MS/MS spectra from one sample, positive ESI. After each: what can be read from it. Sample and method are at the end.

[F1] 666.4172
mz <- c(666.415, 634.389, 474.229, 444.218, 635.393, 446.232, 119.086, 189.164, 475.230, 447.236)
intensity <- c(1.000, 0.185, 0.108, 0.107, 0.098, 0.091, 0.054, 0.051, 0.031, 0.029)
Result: Losses from the precursor: CH4O to 634.389. Fragments with one fitting formula: 119.086 C9H11+. Retention 18.6 min.

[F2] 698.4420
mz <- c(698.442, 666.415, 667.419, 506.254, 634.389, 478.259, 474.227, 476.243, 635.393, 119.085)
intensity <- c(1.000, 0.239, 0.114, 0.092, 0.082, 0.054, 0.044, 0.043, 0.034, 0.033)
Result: Losses from the precursor: CH4O to 666.415. Fragments with one fitting formula: 119.085 C9H11+. Tentative formulas, best first: C37H65NO9P+ 0.10. Retention 19.1 min.

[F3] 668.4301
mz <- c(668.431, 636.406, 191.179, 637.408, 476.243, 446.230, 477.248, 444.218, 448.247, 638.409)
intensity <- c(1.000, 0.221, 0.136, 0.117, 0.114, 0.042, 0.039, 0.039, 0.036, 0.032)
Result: Losses from the precursor: CH4O to 636.406. Assigned ions: 636.406 C42H54NO4+, 476.243 C29H34NO5+, 446.230 C28H32NO4+, 191.179 C14H23+. C43H58NO5+; most likely C43H57NO5 as [M+H]+. No structure assigned. Class: Prenol lipids. (p = 0.79). Retention 20.6 min.

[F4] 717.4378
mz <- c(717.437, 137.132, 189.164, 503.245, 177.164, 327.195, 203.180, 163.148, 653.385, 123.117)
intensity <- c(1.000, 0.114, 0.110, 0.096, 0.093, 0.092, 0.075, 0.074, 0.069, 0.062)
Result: Fragments with one fitting formula: 163.148 C12H19+, 123.117 C9H15+. Tentative formulas, best first: C44H61O8+ 0.11. Retention 18.4 min.

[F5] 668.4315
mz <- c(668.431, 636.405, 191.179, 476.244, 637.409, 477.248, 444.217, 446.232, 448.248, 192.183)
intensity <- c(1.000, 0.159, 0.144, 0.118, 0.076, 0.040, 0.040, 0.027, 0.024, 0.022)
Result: Losses from the precursor: CH4O to 636.405. Peaks explained: 636.405 C42H54NO4+, 476.244 C29H34NO5+, 448.248 C28H34NO4+, 446.232 C28H32NO4+, 444.217 C28H30NO4+, 191.179 C14H23+. C43H58NO5+; most likely C43H57NO5 as [M+H]+. No structure assigned. Class: Prenol lipids. (p = 0.79). Retention 19.6 min.

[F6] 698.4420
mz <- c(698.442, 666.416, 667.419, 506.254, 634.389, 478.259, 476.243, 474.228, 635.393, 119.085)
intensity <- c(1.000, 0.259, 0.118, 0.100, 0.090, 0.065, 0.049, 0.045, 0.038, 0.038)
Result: Losses from the precursor: CH4O to 666.416. Fragments with one fitting formula: 119.085 C9H11+. Tentative formulas, best first: C44H60NO6+ 0.12; C37H65NO9P+ 0.10. Retention 19.6 min.

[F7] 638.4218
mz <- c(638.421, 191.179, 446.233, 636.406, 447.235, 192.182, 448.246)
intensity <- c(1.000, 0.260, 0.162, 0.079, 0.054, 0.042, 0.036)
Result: Assigned ions: 448.246 C28H34NO4+, 446.233 C28H32NO4+, 191.179 C14H23+. C42H56NO4+; most likely C42H55NO4 as [M+H]+. No structure assigned. (p = 0.74). Retention 19.7 min.

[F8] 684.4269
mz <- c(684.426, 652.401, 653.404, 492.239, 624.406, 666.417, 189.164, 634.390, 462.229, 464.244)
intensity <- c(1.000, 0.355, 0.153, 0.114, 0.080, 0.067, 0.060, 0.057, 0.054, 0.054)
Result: Losses from the precursor: H2O to 666.417, CH4O to 652.401, C2H4O2 to 624.406. Tentative formulas, best first: C43H58NO6+ 0.47. Retention 18.3 min.

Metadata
Sample origin: Ircinia (sponge)
Study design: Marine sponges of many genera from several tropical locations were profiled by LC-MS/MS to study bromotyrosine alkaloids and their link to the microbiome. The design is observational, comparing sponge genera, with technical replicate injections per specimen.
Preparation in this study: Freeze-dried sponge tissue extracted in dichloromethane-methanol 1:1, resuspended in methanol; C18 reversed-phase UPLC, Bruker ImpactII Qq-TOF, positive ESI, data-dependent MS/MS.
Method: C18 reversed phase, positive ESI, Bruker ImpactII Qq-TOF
Extract: dichloromethane-methanol (1:1)
Material: frozen sponge tissue
Setting: Solomon Islands
Dataset: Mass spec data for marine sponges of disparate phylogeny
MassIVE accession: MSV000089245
